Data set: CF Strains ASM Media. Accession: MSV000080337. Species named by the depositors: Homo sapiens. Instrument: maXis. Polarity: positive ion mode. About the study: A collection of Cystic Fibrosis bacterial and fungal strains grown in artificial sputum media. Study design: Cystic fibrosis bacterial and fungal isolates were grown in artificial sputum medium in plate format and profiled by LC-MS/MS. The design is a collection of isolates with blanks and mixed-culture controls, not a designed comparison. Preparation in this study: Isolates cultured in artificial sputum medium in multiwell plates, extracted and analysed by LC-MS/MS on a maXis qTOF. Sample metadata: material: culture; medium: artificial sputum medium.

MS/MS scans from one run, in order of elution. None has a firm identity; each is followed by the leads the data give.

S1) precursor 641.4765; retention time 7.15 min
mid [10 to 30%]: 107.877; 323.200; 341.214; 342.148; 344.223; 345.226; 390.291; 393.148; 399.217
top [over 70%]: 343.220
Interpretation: Ion formula probably C40H65O6+. Much of the strong signal is not assigned to this ion.

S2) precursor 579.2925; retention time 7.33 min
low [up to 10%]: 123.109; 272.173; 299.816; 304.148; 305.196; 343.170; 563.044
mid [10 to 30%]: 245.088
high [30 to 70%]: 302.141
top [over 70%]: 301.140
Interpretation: Ion formula probably C32H44NaO8+.
Peak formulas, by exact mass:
301.140 C16H22NaO4+
305.196 C15H29O6+
343.170 C15H28NaO7+

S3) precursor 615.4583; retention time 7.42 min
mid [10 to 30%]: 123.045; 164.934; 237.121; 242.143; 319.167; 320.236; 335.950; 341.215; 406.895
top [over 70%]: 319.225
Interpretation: Small ions: 123.045 C7H7O2+. No confident formula. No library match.
